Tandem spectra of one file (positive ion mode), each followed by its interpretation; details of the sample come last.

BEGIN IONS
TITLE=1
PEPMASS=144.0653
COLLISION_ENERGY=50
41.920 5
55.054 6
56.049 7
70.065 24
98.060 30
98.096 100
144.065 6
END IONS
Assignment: Ion C6H10NO3+, likely [M+H]+ of C6H9NO3; structure open. Some main peaks are unassigned, so the spectrum may be mixed. The spectrum may be mixed. RT 18.0 min.

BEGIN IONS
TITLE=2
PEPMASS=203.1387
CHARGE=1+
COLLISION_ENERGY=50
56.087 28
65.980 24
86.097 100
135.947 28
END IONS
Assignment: Ion C9H19N2O3+, likely [M+H]+ of C9H18N2O3; structure open. Confidence 0.72. RT 18.0 min.
Ranked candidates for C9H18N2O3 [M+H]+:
Leu-ala, CC(C)CC(N)C(=O)NC(C)C(=O)O: 42%
not listed: 58%
Peaks:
86.097 C5H12N+ (loss of C4H7NO3)

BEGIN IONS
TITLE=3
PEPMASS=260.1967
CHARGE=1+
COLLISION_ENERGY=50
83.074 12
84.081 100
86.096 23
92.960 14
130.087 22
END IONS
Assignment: Ion C12H26N3O3+, likely [M+H]+ of C12H25N3O3; structure open. Class: Carboxylic acids and derivatives. Confidence 0.90. RT 18.0 min.
Ranked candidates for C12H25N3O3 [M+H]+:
H-Lys-Leu-OH, CC(C)CC(NC(=O)C(N)CCCCN)C(=O)O: 20%
[(2S)-2-amino-4-methylpentanoyl] (2S)-2,6-diaminohexanoate, CC(C)CC(N)C(=O)OC(=O)C(N)CCCCN: 3%
not listed: 77%
Peaks:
130.087 C6H12NO2+ (loss of C6H14N2O)
86.096 C5H12N+ (loss of C7H14N2O3)
84.081 C5H10N+ (loss of C7H16N2O3)

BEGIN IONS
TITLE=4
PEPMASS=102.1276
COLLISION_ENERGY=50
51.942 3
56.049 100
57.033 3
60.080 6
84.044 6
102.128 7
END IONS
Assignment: The ion is C6H16N+. The spectrum may be mixed. RT 17.9 min.

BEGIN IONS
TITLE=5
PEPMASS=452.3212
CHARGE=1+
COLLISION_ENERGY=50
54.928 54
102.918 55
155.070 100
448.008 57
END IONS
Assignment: Best ion formula, uncertain: C22H46NO8+. Some main peaks are unassigned, so the spectrum may be mixed. RT 17.9 min.

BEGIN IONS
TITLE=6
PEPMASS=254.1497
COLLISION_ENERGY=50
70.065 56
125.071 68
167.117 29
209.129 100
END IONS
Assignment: The ion is C12H20N3O3+. Class: Carboxylic acids and derivatives. A better scan would help confirm this. Confidence 0.90. RT 17.9 min.
Peaks:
209.129 C11H17N2O2+ (loss of CH3NO)
167.117 C9H15N2O+ (loss of C3H5NO2)
125.071 C6H9N2O+ (loss of C6H11NO2)
70.065 C4H8N+ (loss of C8H12N2O3)

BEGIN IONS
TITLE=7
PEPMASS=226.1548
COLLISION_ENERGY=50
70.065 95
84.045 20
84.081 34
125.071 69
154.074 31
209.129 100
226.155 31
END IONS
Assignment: Ion C11H20N3O2+, likely [M+H]+ of C11H19N3O2; structure open. Class: Carboxylic acids and derivatives. Confidence 0.82. RT 18.0 min.
Ranked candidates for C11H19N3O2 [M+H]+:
NCCCCC1NC(=O)C2CCCN2C1=O: 30%
not listed: 70%
Peaks:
226.155 C11H20N3O2+ (precursor)
209.129 C11H17N2O2+ (loss of NH3)
154.074 C7H10N2O2+•
125.071 C6H9N2O+ (loss of C5H11NO)
84.081 C5H10N+ (loss of C6H10N2O2)
84.045 C4H6NO+ (loss of C7H14N2O)
70.065 C4H8N+ (loss of C7H12N2O2)

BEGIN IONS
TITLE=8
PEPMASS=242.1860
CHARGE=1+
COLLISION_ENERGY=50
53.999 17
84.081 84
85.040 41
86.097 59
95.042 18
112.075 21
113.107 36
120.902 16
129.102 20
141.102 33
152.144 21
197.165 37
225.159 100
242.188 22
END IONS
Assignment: Ion C12H24N3O2+, likely [M+H]+ of C12H23N3O2; structure open. Confidence 0.73. RT 17.9 min.
Ranked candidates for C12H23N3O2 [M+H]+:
3-(4-aminobutyl)-6-(2-methylpropyl)piperazine-2,5-dione, CC(C)CC1NC(=O)C(CCCCN)NC1=O: 34%
3-(4-aminobutyl)-6-[(2S)-butan-2-yl]piperazine-2,5-dione, CCC(C)C1NC(=O)C(CCCCN)NC1=O (in silico): 12%
not listed: 54%
Peaks:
242.188 C12H24N3O2+ (precursor)
225.159 C12H21N2O2+ (loss of NH3)
197.165 C11H21N2O+ (loss of CH3NO)
152.144 C10H18N+ (loss of C2H6N2O2)
141.102 C7H13N2O+ (loss of C5H11NO)
129.102 C6H13N2O+ (loss of C6H11NO)
113.107 C6H13N2+ (loss of C6H11NO2)
112.075 C6H10NO+ (loss of C6H14N2O)
86.097 C5H12N+ (loss of C7H12N2O2)
85.040 C3H5N2O+ (loss of C9H19NO)
84.081 C5H10N+ (loss of C7H14N2O2)

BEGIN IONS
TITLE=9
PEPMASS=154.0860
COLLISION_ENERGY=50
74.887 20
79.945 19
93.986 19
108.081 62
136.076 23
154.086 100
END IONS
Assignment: Ion C8H12NO2+, likely [M+H]+ of C8H11NO2; structure open. Confidence 0.75. RT 17.9 min.
Peaks:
154.086 C8H12NO2+ (precursor)
136.076 C8H10NO+ (loss of H2O)
108.081 C7H10N+ (loss of CH2O2)

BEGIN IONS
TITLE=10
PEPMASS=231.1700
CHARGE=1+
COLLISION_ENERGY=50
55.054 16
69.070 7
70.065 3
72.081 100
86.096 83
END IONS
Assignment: [M+H]+ of C11H22N2O3; a weak lead is ValylIsoleucine, CCC(C)C(NC(=O)C(N)C(C)C)C(=O)O or something close to it. Class: Carboxylic acids and derivatives. Confidence 0.55. RT 17.9 min.
Peaks:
86.096 C5H12N+ (loss of C6H11NO3)
72.081 C4H10N+ (loss of C7H13NO3)
69.070 C5H9+ (loss of C6H14N2O3)
55.054 C4H7+ (loss of C7H16N2O3)

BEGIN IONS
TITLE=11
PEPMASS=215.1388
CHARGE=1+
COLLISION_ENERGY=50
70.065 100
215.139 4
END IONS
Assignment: Likely H-Pro-Val-OH, CC(C)C(NC(=O)C1CCCN1)C(=O)O or a close isomer (C10H18N2O3, [M+H]+). Confidence 0.78. RT 18.0 min.
Ranked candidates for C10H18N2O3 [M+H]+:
H-Pro-Val-OH, CC(C)C(NC(=O)C1CCCN1)C(=O)O: 78%
not listed: 22%
Peaks:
215.139 C10H19N2O3+ (precursor)
70.065 C4H8N+ (loss of C6H11NO3)

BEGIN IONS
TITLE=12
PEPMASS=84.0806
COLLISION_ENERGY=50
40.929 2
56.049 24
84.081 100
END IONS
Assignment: The ion is C5H10N+. A better scan would help confirm this. Confidence 0.98. RT 17.9 min.
Ranked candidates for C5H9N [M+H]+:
Pentanenitrile, CCCCC#N: 12%
2-Methylbutyronitrile, CCC(C)C#N: 6%
not listed: 82%
Peaks:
84.081 C5H10N+ (precursor)
56.049 C3H6N+ (loss of C2H4)

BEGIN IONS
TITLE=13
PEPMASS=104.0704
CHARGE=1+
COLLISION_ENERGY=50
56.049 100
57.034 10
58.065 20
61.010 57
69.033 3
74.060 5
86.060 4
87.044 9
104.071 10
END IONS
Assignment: Ion C4H10NO2+, likely [M+H]+ of C4H9NO2; structure open. Confidence 0.86. RT 17.9 min.
Ranked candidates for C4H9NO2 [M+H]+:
(3-aminooxetan-3-yl)methanol, NC1(CO)COC1: 11%
not listed: 89%
Peaks:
104.071 C4H10NO2+ (precursor)
87.044 C4H7O2+ (loss of NH3)
86.060 C4H8NO+ (loss of H2O)
74.060 C3H8NO+ (loss of CH2O)
58.065 C3H8N+ (loss of CH2O2)
57.034 C3H5O+ (loss of CH5NO)
56.049 C3H6N+ (loss of CH4O2)

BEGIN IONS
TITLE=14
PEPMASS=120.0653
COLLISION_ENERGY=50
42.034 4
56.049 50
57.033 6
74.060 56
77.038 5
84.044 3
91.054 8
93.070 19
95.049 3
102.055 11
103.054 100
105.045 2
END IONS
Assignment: The ion is C4H10NO3+. RT 17.9 min.

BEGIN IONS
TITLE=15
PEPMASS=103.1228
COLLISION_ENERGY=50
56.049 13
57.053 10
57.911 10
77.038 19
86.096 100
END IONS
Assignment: [M+H]+ of C5H14N2, probably Cadaverine, NCCCCCN. Class: Organonitrogen compounds. Confidence 0.84. RT 18.0 min.
Ranked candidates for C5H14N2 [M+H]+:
Cadaverine, NCCCCCN: 84%
not listed: 16%
Peaks:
86.096 C5H12N+ (loss of NH3)
56.049 C3H6N+ (loss of C2H9N)

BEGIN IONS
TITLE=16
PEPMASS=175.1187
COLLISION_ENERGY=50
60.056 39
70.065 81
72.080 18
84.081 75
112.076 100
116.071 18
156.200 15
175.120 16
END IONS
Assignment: [M+H]+ of C6H14N4O2, probably Arginine, NC(N)=NCCCC(N)C(=O)O. Class: Carboxylic acids and derivatives. Confidence 0.78. The spectrum may be mixed. RT 18.0 min.
Ranked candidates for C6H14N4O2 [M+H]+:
Arginine, NC(N)=NCCCC(N)C(=O)O: 78%
not listed: 22%
Peaks:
175.120 C6H15N4O2+ (precursor)
116.071 C5H10NO2+ (piece *CCCC(N)C(=O)O)
84.081 C5H10N+ (loss of CH5N3O2)
72.080 C4H10N+ (loss of C2H5N3O2)
70.065 C4H8N+ (loss of C2H7N3O2)

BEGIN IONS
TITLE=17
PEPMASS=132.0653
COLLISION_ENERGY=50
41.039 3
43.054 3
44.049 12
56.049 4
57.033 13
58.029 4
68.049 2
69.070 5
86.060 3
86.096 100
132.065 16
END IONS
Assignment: The ion is C5H10NO3+. Some main peaks are unassigned, so the spectrum may be mixed. The spectrum may be mixed. RT 18.0 min.

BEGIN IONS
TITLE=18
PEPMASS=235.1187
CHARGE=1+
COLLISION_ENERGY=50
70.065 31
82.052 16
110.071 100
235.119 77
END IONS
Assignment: [M+H]+ of C11H14N4O2, probably Cyclo(his-pro), O=C1C(Cc2cnc[nH]2)N=C(O)C2CCCN12. Class: Carboxylic acids and derivatives. Confidence 0.85. RT 18.0 min.
Ranked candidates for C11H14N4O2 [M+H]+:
Cyclo(his-pro), O=C1C(Cc2cnc[nH]2)N=C(O)C2CCCN12: 85%
not listed: 15%
Peaks:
235.119 C11H15N4O2+ (precursor)
110.071 C5H8N3+ histidine immonium
70.065 C4H8N+ pyrrolinium (proline/pyrrolidine immonium)

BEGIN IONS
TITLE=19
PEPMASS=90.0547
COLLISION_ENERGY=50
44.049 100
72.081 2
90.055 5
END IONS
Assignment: Tentatively Alanine, CC(N)C(=O)O (C3H7NO2, [M+H]+). Confidence 0.51. RT 17.9 min.
Ranked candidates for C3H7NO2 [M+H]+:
Alanine, CC(N)C(=O)O: 51%
Sarcosine, CNCC(=O)O: 13%
not listed: 36%
Peaks:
90.055 C3H8NO2+ (precursor)
44.049 C2H6N+ (loss of CH2O2)

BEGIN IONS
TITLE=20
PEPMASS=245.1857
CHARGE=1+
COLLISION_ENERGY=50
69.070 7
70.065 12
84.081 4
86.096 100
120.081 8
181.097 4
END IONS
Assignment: [M+H]+ of C12H24N2O3; a weak lead is H-Leu-Ile-OH, CCC(C)C(NC(=O)C(N)CC(C)C)C(=O)O or something close to it. Confidence 0.58. RT 18.0 min.
Peaks:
120.081 C8H10N+ (loss of C4H15NO3)
86.096 C5H12N+ (loss of C7H13NO3)
84.081 C5H10N+ (loss of C7H15NO3)
70.065 C4H8N+ (loss of C8H17NO3)
69.070 C5H9+ (loss of C7H16N2O3)

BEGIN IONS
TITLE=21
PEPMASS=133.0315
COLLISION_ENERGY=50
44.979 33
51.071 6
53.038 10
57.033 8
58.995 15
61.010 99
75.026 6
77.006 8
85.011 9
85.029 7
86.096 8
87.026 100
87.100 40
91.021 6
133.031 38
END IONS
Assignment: Ion C5H9O2S+, likely [M+H]+ of C5H8O2S; structure open. Confidence 0.73. The spectrum may be mixed. RT 17.9 min.
Ranked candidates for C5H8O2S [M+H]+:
3-methylsulfanyloxolan-2-one, CSC1CCOC1=O: 19%
not listed: 81%
Peaks:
133.031 C5H9O2S+ (precursor)
91.021 C3H7OS+ (loss of C2H2O)
87.026 C4H7S+ (loss of CH2O2)
85.029 C4H5O2+ (loss of CH4S)
85.011 C4H5S+ (loss of CH4O2)
77.006 C2H5OS+ (loss of C3H4O)
75.026 C3H7S+ (loss of C2H2O2)
61.010 C2H5S+ (loss of C3H4O2)
58.995 C2H3S+ (loss of C3H6O2)
57.033 C3H5O+ (loss of C2H4OS)
53.038 C4H5+ (loss of CH4O2S)
44.979 CHS+ (loss of C4H8O2)

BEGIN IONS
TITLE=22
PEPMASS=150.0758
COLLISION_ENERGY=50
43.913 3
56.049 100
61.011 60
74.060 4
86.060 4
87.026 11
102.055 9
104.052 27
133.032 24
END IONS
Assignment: Ion C5H12NO4+, likely [M+H]+ of C5H11NO4; structure open. Some main peaks are unassigned, so the spectrum may be mixed. The spectrum may be mixed. RT 17.9 min.

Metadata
Acquired on: Thermo Orbitrap Exploris 240
Sample: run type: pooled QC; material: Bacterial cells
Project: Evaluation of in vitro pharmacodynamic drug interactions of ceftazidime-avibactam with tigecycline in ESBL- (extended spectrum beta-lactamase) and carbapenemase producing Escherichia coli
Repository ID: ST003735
